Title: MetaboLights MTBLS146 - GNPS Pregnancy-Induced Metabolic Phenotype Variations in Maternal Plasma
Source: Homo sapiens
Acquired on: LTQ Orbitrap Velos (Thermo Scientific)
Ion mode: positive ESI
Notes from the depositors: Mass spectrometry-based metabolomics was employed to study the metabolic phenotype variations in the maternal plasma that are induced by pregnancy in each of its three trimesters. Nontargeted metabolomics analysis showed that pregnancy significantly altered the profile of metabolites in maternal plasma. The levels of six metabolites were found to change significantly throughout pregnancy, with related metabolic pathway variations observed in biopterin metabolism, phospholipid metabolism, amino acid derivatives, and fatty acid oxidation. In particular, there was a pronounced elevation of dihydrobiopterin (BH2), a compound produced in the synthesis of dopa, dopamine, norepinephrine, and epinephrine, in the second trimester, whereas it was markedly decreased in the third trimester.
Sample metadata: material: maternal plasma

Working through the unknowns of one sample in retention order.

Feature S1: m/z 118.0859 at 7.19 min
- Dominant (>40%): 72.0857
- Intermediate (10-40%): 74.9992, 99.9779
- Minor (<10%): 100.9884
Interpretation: Ion formula probably C5H12NO2+. Some main peaks are unassigned, so the spectrum may be mixed.

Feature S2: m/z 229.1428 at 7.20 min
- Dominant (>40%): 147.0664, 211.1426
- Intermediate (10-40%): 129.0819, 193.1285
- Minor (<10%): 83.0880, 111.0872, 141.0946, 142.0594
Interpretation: Ion formula probably C12H21O4+. A better scan would help confirm this. Some main peaks are unassigned, so the spectrum may be mixed.

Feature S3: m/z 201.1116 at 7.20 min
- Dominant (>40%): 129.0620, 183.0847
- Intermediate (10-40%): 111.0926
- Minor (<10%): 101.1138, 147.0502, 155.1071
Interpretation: Ion formula probably C10H17O4+. A better scan would help confirm this. Some main peaks are unassigned, so the spectrum may be mixed.

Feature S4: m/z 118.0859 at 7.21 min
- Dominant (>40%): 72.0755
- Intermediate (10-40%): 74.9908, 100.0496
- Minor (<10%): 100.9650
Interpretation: Ion formula probably C5H12NO2+. Some main peaks are unassigned, so the spectrum may be mixed.

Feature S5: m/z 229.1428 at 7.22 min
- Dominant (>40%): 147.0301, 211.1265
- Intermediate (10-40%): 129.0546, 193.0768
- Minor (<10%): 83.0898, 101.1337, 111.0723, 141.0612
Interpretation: Ion formula probably C12H21O4+. A better scan would help confirm this. Some main peaks are unassigned, so the spectrum may be mixed.

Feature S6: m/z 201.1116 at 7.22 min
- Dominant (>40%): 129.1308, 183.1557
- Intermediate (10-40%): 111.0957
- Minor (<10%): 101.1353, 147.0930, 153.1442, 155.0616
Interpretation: Ion formula probably C10H17O4+. A better scan would help confirm this. Some main peaks are unassigned, so the spectrum may be mixed.

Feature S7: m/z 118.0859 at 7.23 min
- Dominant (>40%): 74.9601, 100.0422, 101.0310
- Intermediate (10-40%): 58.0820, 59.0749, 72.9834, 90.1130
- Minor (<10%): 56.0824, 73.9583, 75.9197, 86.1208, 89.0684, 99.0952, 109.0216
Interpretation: Ion formula probably C5H12NO2+. A better scan would help confirm this. Some main peaks are unassigned, so the spectrum may be mixed.

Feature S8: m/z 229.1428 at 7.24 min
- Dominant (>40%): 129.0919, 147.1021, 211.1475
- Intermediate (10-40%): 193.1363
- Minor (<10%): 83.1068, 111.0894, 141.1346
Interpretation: Ion formula probably C12H21O4+. A better scan would help confirm this. Some main peaks are unassigned, so the spectrum may be mixed.
